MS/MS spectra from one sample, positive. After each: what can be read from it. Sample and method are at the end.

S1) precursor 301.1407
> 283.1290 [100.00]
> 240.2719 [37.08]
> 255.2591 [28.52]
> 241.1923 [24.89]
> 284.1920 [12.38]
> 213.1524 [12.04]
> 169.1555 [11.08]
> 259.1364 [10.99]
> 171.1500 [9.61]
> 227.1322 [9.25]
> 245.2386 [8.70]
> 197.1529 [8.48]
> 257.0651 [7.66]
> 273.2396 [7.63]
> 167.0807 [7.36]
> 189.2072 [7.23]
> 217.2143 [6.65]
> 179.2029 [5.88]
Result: Composition C16H22NaO4+; not identified further. Another ion of the same compound would help confirm this. RT 20.2 min.

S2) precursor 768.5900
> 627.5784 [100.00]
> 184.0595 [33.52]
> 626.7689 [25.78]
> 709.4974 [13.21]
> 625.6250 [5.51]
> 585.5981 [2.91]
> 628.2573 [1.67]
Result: Tentative composition C44H83NO7P+. This scan alone may not settle the call. RT 20.3 min.

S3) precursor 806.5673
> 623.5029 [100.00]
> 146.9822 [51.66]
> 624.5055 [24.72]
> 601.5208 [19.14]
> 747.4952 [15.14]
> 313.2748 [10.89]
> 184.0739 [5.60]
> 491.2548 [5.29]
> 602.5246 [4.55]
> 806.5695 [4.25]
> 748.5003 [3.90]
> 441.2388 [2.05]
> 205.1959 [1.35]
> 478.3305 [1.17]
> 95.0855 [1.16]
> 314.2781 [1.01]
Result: Tentative composition C44H82NNaO8P+. Likely class: Glycerophospholipids. RT 20.4 min.
Peak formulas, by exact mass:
- 806.5695 = C44H82NNaO8P+ (precursor)
- 747.4952 = C41H73NaO8P+
- 601.5208 = C39H69O4+
- 491.2548 = C25H41NaO6P+
- 313.2748 = C19H37O3+
- 146.9822 = C2H5NaO4P+

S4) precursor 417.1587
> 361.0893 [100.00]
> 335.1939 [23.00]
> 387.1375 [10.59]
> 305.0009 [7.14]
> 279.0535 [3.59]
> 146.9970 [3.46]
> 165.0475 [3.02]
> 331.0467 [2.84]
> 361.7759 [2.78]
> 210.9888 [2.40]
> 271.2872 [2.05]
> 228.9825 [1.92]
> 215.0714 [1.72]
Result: Tentative composition C22H26ClN2O4+. This scan alone may not settle the call. Some main peaks are unassigned, so the spectrum may be mixed. RT 20.5 min.

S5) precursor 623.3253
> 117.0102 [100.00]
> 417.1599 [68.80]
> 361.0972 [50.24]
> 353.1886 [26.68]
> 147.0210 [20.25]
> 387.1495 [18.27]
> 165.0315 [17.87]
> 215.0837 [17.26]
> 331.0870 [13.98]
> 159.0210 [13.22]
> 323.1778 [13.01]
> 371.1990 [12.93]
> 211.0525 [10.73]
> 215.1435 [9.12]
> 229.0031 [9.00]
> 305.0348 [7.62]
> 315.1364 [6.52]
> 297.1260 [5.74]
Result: Tentative composition C33H53O7P2+. Another ion of the same compound would help confirm this. RT 20.6 min.
Peak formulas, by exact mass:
- 417.1599 = C19H31O6P2+
- 387.1495 = C18H29O5P2+
- 361.0972 = C15H23O6P2+
- 353.1886 = C19H30O4P+
- 331.0870 = C14H21O5P2+
- 323.1778 = C18H28O3P+
- 305.0348 = C11H15O6P2+
- 297.1260 = C15H22O4P+
- 229.0031 = C5H11O6P2+
- 215.1435 = C15H19O+
- 215.0837 = C10H16O3P+
- 211.0525 = C10H12O3P+
- 165.0315 = C5H10O4P+
- 159.0210 = C6H8O3P+
- 147.0210 = C5H8O3P+

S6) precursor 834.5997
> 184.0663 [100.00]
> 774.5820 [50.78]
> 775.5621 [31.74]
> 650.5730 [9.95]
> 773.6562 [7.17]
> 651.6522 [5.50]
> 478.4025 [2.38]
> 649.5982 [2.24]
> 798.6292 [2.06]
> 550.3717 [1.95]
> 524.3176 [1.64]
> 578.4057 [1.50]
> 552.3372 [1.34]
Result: Tentative composition C48H85NO8P+. RT 20.6 min.

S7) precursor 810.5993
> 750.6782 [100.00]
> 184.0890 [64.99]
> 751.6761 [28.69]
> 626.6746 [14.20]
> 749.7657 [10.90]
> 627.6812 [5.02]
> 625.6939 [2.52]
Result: Tentative composition C46H85NO8P+. This scan alone may not settle the call. Some main peaks are unassigned, so the spectrum may be mixed. RT 20.7 min.

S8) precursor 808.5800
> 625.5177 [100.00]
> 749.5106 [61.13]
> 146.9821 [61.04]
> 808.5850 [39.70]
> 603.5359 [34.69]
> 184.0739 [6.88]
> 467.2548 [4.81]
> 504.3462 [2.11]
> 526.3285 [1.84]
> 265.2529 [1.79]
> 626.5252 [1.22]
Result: Tentative composition C44H84NNaO8P+. Likely class: Glycerophospholipids. RT 20.9 min.
Peak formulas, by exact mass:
- 808.5850 = C44H84NNaO8P+ (precursor)
- 749.5106 = C41H75NaO8P+
- 603.5359 = C39H71O4+
- 467.2548 = C23H41NaO6P+
- 146.9821 = C2H5NaO4P+

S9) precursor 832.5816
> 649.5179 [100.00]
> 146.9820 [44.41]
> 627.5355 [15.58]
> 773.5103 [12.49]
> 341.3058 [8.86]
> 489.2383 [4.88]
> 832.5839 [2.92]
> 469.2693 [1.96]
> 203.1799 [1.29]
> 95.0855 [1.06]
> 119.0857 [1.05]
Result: Tentatively the lipid PC 38:4 (C46H84NO8P, [M+Na]+). RT 20.9 min.
Peak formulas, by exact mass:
- 832.5839 = C46H84NNaO8P+ (precursor)
- 773.5103 = C43H75NaO8P+
- 489.2383 = C25H39NaO6P+
- 341.3058 = C21H41O3+
- 146.9820 = C2H5NaO4P+

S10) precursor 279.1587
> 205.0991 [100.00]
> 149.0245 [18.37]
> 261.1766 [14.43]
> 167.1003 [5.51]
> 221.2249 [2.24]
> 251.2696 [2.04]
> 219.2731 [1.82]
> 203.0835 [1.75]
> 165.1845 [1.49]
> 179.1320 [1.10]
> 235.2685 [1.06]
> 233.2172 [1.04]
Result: Composition C16H23O4+; not identified further. This scan alone may not settle the call. Some main peaks are unassigned, so the spectrum may be mixed. RT 21.0 min.

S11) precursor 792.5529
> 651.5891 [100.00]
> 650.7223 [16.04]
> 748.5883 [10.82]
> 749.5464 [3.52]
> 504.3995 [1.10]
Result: Tentative composition C45H79NO8P+. RT 21.0 min.

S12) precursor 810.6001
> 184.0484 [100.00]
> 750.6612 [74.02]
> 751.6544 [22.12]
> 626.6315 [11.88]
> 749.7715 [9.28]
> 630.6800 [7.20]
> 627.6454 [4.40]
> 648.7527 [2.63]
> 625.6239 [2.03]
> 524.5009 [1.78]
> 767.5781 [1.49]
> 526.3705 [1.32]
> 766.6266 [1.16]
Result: Tentative composition C46H85NO8P+. This scan alone may not settle the call. RT 21.2 min.

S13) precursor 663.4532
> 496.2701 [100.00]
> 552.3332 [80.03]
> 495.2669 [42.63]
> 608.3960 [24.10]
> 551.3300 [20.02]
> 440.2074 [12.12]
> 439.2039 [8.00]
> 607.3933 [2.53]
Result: [M+H]+ of C42H63O4P, probably Tris(2,4-di-tert-butylphenyl)phosphate, CC(C)(C)c1ccc(OP(=O)(Oc2ccc(C(C)(C)C)cc2C(C)(C)C)Oc2ccc(C(C)(C)C)cc2C(C)(C)C)c(C(C)(C)C)c1. RT 21.3 min.

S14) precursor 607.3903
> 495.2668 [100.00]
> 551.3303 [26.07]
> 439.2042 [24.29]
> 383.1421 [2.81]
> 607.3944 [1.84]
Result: Likely formula C38H55O4P ([M+H]+, ion C38H56O4P+). Likely class: Organic phosphoric acids and derivatives. RT 21.4 min.
Candidates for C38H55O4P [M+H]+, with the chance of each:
- 0.16 CC(C)(C)c1ccc(OP(=O)(Oc2ccc(C(C)(C)C)cc2C(C)(C)C)Oc2ccc(C(C)(C)C)cc2C(C)(C)C)cc1 (in silico)
- 0.04 (2-tert-butylphenyl) bis(2,4-ditert-butylphenyl) phosphate, CC(C)(C)c1ccc(OP(=O)(Oc2ccccc2C(C)(C)C)Oc2ccc(C(C)(C)C)cc2C(C)(C)C)c(C(C)(C)C)c1
- 0.80 something else
Peak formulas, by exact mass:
- 607.3944 = C38H56O4P+ (precursor)
- 551.3303 = C34H48O4P+
- 495.2668 = C30H40O4P+
- 439.2042 = C26H32O4P+

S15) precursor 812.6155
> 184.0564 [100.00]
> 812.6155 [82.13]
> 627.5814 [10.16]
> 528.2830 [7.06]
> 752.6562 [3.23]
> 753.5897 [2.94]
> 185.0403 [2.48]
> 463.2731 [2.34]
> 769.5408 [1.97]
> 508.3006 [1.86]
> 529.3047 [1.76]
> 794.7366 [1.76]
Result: Tentative composition C46H87NO8P+. This scan alone may not settle the call. RT 21.4 min.

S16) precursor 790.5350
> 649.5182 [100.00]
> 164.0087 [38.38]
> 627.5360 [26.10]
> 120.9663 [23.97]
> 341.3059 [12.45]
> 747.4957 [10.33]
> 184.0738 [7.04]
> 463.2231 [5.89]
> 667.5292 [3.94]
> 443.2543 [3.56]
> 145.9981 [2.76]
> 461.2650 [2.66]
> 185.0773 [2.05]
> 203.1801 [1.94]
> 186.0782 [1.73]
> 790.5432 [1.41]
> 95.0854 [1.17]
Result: Tentative composition C43H78NNaO8P+. Likely class: Glycerophospholipids. RT 21.4 min.
Peak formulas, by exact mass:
- 790.5432 = C43H78NNaO8P+ (precursor)
- 747.4957 = C41H73NaO8P+
- 627.5360 = C41H71O4+
- 463.2231 = C23H37NaO6P+
- 341.3059 = C21H41O3+
- 164.0087 = C2H8NNaO4P+

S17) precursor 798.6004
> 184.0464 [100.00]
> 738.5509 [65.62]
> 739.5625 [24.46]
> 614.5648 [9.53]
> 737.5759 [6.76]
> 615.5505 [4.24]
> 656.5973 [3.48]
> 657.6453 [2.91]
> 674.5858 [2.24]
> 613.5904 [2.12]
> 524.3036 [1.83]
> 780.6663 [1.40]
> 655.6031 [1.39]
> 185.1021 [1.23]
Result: Composition C45H85NO8P+; not identified further. This scan alone may not settle the call. RT 21.5 min.

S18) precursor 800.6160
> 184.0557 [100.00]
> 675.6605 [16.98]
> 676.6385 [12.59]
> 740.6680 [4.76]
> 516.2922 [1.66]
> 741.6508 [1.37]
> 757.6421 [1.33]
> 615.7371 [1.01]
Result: Tentative composition C45H87NO8P+. Some main peaks are unassigned, so the spectrum may be mixed. RT 21.6 min.

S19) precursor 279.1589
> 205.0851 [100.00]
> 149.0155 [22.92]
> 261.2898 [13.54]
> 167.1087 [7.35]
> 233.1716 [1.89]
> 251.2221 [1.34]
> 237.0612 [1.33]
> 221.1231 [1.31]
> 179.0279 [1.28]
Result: Composition C16H23O4+; not identified further. This scan alone may not settle the call. RT 21.6 min.

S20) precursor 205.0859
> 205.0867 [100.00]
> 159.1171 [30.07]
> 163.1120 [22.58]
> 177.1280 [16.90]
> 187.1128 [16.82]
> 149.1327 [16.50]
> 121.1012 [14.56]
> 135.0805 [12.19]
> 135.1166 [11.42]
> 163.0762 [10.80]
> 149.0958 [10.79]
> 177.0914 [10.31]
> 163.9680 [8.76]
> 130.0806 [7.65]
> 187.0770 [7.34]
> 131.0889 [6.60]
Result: Tentative composition C12H13O3+. This scan alone may not settle the call. RT 21.8 min.

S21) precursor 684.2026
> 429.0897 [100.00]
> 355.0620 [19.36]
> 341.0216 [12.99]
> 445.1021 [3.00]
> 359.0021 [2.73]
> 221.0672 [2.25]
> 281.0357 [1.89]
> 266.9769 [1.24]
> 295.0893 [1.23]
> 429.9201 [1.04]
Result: Likely siloxane background ion. This scan alone may not settle the call. RT 21.9 min.

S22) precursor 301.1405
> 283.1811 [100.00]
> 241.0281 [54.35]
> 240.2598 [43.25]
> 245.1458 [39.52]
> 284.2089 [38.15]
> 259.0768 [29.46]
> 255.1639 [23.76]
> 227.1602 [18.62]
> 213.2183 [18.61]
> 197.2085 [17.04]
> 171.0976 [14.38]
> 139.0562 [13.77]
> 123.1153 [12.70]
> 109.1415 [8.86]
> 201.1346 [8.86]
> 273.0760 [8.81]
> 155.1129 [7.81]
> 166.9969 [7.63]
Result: Tentative composition C16H22NaO4+. Some main peaks are unassigned, so the spectrum may be mixed. RT 22.1 min.

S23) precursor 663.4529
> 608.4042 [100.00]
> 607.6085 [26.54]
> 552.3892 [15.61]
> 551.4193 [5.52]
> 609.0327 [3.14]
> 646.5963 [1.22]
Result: Composition C42H64O4P+; not identified further. This scan alone may not settle the call. RT 22.1 min.

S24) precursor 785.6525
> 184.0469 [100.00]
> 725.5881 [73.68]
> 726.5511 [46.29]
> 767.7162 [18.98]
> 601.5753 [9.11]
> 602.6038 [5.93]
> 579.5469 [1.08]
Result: Tentative composition C45H90N2O6P+. RT 22.2 min.

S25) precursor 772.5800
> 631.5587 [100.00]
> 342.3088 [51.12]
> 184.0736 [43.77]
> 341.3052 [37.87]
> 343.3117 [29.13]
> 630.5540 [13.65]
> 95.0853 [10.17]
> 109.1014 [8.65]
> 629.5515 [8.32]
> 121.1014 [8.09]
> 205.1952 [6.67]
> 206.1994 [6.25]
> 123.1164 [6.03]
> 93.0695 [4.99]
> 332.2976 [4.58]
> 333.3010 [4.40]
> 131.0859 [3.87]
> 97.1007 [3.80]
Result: Small ions: 123.1164 C9H15+, 121.1014 C9H13+, 109.1014 C8H13+, 95.0853 C7H11+. No formula scored well. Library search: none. RT 22.3 min.

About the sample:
Species: Homo sapiens
MS platform: LTQ Orbitrap Velos
Study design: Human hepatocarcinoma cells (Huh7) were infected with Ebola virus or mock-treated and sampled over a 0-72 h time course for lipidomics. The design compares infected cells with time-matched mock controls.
Run details: method: lipidomics LC-MS/MS positive mode, LTQ Orbitrap Velos; time: 8 h; material: hepatocarcinoma cell line cells; extract: chloroform/methanol lipid phase (MPLEx); treatment: Ebola virus infection
Data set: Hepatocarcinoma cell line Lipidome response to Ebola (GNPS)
Keywords: omics, lipidomics, Ebola
